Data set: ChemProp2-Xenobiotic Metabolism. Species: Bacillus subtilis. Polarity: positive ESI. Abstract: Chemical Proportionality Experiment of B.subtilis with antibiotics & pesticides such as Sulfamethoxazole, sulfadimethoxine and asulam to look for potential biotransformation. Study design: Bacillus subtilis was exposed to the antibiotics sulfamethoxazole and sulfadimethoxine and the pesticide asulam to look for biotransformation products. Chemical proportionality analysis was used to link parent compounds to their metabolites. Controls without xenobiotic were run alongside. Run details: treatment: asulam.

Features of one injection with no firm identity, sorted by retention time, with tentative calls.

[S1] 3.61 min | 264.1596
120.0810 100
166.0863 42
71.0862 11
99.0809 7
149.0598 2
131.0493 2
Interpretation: Tentatively 2-(4-methylpentanoylamino)-3-phenylpropanoic acid, CC(C)CCC(=O)NC(Cc1ccccc1)C(=O)O or a related isomer (C15H21NO3, [M+H]+). Class: Carboxylic acids and derivatives.
Candidates for C15H21NO3 [M+H]+, with the chance of each: 10% Phe-C6:0, CCCCCC(=O)NC(Cc1ccccc1)C(=O)O; 7% 2-(4-methylpentanoylamino)-3-phenylpropanoic acid, CC(C)CCC(=O)NC(Cc1ccccc1)C(=O)O; 83% other
Peaks: m/z 166.0863 C9H12NO2+ (C6H10O lost); m/z 120.0810 C8H10N+; m/z 99.0809 C6H11O+; m/z 71.0862 C5H11+

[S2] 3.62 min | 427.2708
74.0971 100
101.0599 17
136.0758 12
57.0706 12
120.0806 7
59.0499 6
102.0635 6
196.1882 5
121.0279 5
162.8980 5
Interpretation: Fragments with one fitting formula: 136.0758 C8H10NO+, 120.0806 C8H10N+, 101.0599 C5H9O2+.

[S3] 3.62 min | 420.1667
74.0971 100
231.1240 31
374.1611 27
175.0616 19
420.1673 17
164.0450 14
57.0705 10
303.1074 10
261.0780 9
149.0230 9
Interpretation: C22H22N5O4+; most likely C22H21N5O4 as [M+H]+. No structure assigned. Class: Carboxylic acids and derivatives.
Peaks: m/z 420.1673 precursor; m/z 374.1611 C21H20N5O2+ (CH2O2 lost); m/z 261.0780 C15H9N4O+; m/z 231.1240 C12H15N4O+; m/z 175.0616 C8H7N4O+; m/z 164.0450 C7H6N3O2+; m/z 149.0230 C8H5O3+; m/z 74.0971 C4H12N+; m/z 57.0705 C4H9+

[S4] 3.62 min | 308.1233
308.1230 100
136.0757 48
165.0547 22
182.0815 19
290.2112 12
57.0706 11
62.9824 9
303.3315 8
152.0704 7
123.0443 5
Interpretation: Fragments with one fitting formula: 152.0704 C8H10NO2+, 136.0757 C8H10NO+, 123.0443 C7H7O2+. Formula candidates: C10H24NNaO6P+ (score 0.18, explains 66%).

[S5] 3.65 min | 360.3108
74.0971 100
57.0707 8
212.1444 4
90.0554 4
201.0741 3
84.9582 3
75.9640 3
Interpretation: Best ion formula, uncertain: C20H42NO4+.
Peaks: m/z 74.0971 C4H12N+; m/z 57.0707 C4H9+

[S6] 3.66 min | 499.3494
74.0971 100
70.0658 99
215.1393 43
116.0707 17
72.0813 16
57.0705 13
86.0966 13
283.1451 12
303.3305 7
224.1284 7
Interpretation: Fragments with one fitting formula: 116.0707 C5H10NO2+, 86.0966 C5H12N+, 72.0813 C4H10N+, 57.0705 C4H9+.

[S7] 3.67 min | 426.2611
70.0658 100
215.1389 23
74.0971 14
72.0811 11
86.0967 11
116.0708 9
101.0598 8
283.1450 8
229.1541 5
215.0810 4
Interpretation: Fragments with one fitting formula: 116.0708 C5H10NO2+, 101.0598 C5H9O2+, 86.0967 C5H12N+, 72.0811 C4H10N+.

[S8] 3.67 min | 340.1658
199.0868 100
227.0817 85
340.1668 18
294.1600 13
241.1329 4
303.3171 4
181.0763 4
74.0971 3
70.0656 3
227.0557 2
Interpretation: Tentatively Cc1nc(C(=O)NC(CC(C)C)C(=O)O)cc2c1[nH]c1ccccc12 or a related isomer (C19H21N3O3, [M+H]+). Class: Harmala alkaloids.
Candidates for C19H21N3O3 [M+H]+, with the chance of each: 30% CCC(C)C(NC(=O)c1cc2c([nH]c3ccccc32)c(C)n1)C(=O)O; 30% Cc1nc(C(=O)NC(CC(C)C)C(=O)O)cc2c1[nH]c1ccccc12; 40% other
Peaks: m/z 340.1668 precursor; m/z 294.1600 C18H20N3O+ (CH2O2 lost); m/z 227.0817 C13H11N2O2+; m/z 199.0868 C12H11N2O+
